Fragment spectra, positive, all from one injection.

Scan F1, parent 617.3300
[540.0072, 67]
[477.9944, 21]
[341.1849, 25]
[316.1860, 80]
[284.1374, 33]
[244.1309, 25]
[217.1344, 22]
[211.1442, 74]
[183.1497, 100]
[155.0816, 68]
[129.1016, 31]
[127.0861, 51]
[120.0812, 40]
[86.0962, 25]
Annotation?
Likely formula C30H44N6O8 ([M+H]+, ion C30H45N6O8+). Class: Polypeptides. Estimated probability 0.79. RT = 2.7 min.
Candidates for C30H44N6O8 [M+H]+, with the chance of each: CCC(C)C(NC(=O)C1CCCN1C(=O)C(Cc1ccccc1)NC(=O)C1CCCN1C(=O)CN)C(=O)NC(CO)C(=O)O (in silico) (8%); CC(C)CC(NC(=O)C1CCCN1C(=O)C(Cc1ccccc1)NC(=O)C1CCCN1C(=O)CN)C(=O)NC(CO)C(=O)O (in silico) (5%); none of these (87%)

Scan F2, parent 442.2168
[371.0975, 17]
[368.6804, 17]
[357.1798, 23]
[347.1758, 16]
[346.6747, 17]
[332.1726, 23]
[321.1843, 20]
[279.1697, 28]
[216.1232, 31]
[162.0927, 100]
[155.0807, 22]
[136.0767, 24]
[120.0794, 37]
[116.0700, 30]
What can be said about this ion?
Low-mass fragments fit 116.0700 C5H10NO2+. No formula scored well. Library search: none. RT = 3.0 min

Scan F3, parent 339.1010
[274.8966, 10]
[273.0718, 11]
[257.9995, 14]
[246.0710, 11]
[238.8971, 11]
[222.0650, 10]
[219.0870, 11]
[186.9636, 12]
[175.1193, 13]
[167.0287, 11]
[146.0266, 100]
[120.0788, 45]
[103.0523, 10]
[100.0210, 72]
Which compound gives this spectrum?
Best ion formula, uncertain: C15H19N2O5S+. Estimated probability 0.67. RT = 2.9 min

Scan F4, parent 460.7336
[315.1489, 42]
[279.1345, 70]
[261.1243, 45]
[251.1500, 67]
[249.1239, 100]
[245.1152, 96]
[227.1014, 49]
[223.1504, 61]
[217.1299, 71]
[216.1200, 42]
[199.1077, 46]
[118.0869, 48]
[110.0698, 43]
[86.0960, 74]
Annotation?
Low-mass fragments fit 118.0869 C5H12NO2+, 86.0960 C5H12N+. No formula scored well. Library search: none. RT = 2.7 min

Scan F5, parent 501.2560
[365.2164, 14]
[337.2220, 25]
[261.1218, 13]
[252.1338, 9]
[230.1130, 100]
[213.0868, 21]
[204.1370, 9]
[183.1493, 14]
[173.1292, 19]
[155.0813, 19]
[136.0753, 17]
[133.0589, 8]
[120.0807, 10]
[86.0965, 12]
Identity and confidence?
Low-mass fragments fit 120.0807 C8H10N+, 86.0965 C5H12N+. No formula scored well. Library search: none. RT = 2.8 min

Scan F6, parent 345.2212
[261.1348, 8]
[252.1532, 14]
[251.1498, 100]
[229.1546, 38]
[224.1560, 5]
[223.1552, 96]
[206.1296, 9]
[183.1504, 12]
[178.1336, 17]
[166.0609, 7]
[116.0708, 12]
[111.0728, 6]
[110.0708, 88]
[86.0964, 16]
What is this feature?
Reads as magnesium adduct ion (MgC13H34N2O5Na+). Estimated probability 0.51. RT = 2.8 min

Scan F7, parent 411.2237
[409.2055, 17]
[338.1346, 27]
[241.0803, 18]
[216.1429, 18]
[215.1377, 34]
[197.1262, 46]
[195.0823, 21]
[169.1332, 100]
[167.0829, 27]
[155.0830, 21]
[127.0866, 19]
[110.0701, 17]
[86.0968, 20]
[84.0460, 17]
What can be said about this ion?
Best ion formula, uncertain: C19H31N4O6+. This scan alone may not settle the call. Estimated probability 0.77. RT = 2.9 min

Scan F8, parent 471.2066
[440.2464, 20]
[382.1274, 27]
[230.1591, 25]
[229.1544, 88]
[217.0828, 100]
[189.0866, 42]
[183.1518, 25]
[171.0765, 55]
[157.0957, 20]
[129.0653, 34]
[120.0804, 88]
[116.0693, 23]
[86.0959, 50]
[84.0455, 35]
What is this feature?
Low-mass fragments fit 129.0653 C5H9N2O2+, 120.0804 C8H10N+, 86.0959 C5H12N+. No formula scored well. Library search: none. RT = 2.9 min

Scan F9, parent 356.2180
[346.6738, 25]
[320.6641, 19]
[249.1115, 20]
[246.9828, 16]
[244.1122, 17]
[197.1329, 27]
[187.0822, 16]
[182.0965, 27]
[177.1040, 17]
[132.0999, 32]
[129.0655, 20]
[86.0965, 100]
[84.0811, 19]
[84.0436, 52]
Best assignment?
Best ion formula, uncertain: C17H30N3O5+. RT = 2.9 min

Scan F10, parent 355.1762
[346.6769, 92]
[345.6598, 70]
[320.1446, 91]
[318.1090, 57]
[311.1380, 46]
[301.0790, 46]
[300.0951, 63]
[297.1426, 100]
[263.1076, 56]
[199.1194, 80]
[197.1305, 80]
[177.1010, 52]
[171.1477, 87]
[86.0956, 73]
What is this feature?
Best ion formula, uncertain: C19H23N4O3+. This scan alone may not settle the call. Some main peaks are unassigned, so the spectrum may be mixed. RT = 2.9 min

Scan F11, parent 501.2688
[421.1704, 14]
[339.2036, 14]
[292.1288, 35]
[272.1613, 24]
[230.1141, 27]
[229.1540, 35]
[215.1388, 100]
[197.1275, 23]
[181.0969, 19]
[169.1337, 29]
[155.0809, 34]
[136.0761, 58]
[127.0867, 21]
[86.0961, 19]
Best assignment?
Low-mass fragments fit 136.0761 C8H10NO+, 86.0961 C5H12N+. No formula scored well. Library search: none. RT = 2.7 min

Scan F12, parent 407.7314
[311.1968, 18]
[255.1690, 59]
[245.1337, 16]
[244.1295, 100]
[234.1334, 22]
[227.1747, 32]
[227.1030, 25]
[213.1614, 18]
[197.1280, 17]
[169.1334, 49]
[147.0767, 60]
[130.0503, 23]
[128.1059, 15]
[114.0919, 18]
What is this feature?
Low-mass fragments fit 130.0503 C5H8NO3+, 114.0919 C6H12NO+. No formula scored well. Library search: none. RT = 2.8 min

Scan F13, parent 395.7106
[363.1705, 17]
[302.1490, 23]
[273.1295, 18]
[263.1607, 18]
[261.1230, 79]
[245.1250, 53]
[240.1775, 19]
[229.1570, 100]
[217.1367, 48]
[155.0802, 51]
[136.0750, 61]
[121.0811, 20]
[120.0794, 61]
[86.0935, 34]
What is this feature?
No formula scored well. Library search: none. RT = 3.0 min

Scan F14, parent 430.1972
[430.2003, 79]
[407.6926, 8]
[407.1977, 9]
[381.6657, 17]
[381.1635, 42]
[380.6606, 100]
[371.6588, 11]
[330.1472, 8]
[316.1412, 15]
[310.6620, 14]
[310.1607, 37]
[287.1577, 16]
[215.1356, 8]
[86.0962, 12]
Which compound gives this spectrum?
Low-mass fragments fit 86.0962 C5H12N+. No formula scored well. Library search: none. RT = 2.9 min

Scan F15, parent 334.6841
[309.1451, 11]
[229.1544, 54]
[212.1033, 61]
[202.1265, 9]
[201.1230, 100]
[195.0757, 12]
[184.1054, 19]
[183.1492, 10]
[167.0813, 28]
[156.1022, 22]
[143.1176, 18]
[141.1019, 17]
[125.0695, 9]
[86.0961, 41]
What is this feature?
Low-mass fragments fit 86.0961 C5H12N+. No formula scored well. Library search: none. RT = 2.6 min

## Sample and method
Species: Gardnerella vaginalis
MS platform: maXis
Material: bacterial culture
Method: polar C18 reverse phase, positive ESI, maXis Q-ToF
Extract: methanol
Strain: Gardnerella vaginalis JCP7672
Time: 72 h anaerobic incubation
Medium: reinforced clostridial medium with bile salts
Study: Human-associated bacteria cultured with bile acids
